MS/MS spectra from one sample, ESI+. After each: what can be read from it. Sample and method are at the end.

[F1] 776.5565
large | 776.5571 [C45H79NO7P+ precursor] 635.5367 387.2887 [C25H39O3+]
medium | 390.2781 184.0751 [C12H10NO+]
small | 510.2934 385.2669 292.3043 386.2801 [C21H41NO3P+] 361.2772 362.2762 185.0707 390.3174 633.5200 185.0967 185.1331 385.2791 133.1013 137.1369 131.0849
Best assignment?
Composition C45H79NO7P+; not identified further. Likely class: Glycerophospholipids. Retention time: 407 s.

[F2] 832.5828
large | 832.5814 [C46H84NNaO8P+ precursor]
medium | 649.5130 773.5079 [C43H75NaO8P+ (loss of C3H9N)]
small | 184.0735 627.5298 489.2341 146.9817 [C2H5NaO4P+] 829.9208 830.0020 627.5490 341.3018
Annotation?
C46H84NNaO8P+; most likely C46H84NO8P as [M+Na]+. No structure assigned. Retention time: 410 s.

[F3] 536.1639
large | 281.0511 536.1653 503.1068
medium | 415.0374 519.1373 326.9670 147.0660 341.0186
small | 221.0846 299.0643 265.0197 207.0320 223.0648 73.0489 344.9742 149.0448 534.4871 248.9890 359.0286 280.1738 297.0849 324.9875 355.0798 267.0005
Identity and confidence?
Likely siloxane background ion. Retention time: 411 s.

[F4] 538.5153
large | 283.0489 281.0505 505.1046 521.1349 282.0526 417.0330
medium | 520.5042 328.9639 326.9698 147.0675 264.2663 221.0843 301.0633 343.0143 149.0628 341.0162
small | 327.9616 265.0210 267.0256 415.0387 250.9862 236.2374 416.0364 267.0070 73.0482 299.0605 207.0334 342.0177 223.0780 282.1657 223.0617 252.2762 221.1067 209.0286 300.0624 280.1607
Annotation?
Composition C34H68NO3+; not identified further. Some main peaks are unassigned, so the spectrum may be mixed. Retention time: 411 s.

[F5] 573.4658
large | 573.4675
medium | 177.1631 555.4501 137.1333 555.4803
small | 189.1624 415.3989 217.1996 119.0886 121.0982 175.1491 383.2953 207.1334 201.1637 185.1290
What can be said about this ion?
Tentative composition C40H61O2+. Retention time: 413 s.

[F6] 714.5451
large | 714.5468 [C40H77NO7P+ precursor] 337.2744 [C21H37O3+] 378.2728
small | 390.2737 293.2837 [C20H37O+] 137.1352 364.2545 325.2744 123.1192 121.1022
What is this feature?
Tentative composition C40H77NO7P+. A better scan would help confirm this. Retention time: 416 s.

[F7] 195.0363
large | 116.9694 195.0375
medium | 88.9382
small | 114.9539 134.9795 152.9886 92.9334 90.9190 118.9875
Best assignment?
Likely inorganic or metal-containing ion. Retention time: 418 s.

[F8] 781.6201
large | 781.6169 [C43H87N2NaO6P+ precursor]
medium | 722.5446 [C40H78NNaO6P+ (loss of C3H9N)] 598.5504
small | 184.0730 185.0758 763.5938 492.3416 779.1154
Which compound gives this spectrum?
C43H87N2NaO6P+; most likely C43H87N2O6P as [M+Na]+. No structure assigned. Likely class: Sphingolipids. Retention time: 427 s.

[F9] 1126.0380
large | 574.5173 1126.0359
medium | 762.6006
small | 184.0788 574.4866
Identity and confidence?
Tentative composition C70H138N2NaO6+. Another ion of the same compound would help confirm this. Some main peaks are unassigned, so the spectrum may be mixed. Retention time: 431 s.

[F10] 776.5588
large | 776.5574 [C45H79NO7P+ precursor] 385.2736 [C25H37O3+]
medium | 392.2913 [C20H43NO4P+]
small | 635.5386 [C43H71O3+] 508.2808 [C27H43NO6P+] 758.5518 294.3164 307.2996 774.0937 466.3282 184.0736
Annotation?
A weak lead: PE O-40:7, C45H78NO7P, [M+H]+. Retention time: 431 s.

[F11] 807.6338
large | 807.6326 [C45H89N2NaO6P+ precursor]
medium | 748.5583 [C42H80NNaO6P+ (loss of C3H9N)] 624.5675 [C40H75NNaO2+]
small | 184.0730 504.3421 805.0540 805.0752
Which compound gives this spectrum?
Probably SM 40:2;O2, C45H89N2O6P, as [M+Na]+. A better scan would help confirm this. Retention time: 433 s.

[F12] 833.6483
large | 833.6490 [C47H91N2NaO6P+ precursor]
medium | 774.5748 [C44H82NNaO6P+ (loss of C3H9N)] 650.5840
small | 831.0222
What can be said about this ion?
Probably SM 42:3;O2, C47H91N2O6P, as [M+Na]+. Retention time: 438 s.

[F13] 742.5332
large | 742.5368 [C39H78NNaO8P+ precursor]
medium | 601.5172 [C37H70NaO4+] 699.4885 579.5372 [C37H71O4+]
small | 184.0742 164.0097 699.5292 [C38H77NaO7P+ (loss of HNCO)] 587.5381 [C37H72NaO3+] 619.5326 447.2419 120.9675 [C2H2O4P+] 579.5115 480.3756
What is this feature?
Tentative composition C39H78NNaO8P+. Retention time: 440 s.

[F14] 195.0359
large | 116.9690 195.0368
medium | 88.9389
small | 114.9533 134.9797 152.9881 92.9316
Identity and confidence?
Likely inorganic or metal-containing ion. Retention time: 441 s.

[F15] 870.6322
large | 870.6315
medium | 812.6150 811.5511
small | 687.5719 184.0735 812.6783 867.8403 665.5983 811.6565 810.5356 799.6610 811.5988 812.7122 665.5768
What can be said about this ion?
Tentative composition C50H90NNaO7P+. Retention time: 445 s.

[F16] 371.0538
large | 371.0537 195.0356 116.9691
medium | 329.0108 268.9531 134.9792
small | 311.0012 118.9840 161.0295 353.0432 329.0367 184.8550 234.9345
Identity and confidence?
Likely metal adduct ion. Retention time: 451 s.

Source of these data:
Source: Homo sapiens
Study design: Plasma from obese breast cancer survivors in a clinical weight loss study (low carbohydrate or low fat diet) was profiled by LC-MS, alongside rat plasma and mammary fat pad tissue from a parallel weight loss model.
This injection: material: plasma; method: QTOF positive mode
Dataset: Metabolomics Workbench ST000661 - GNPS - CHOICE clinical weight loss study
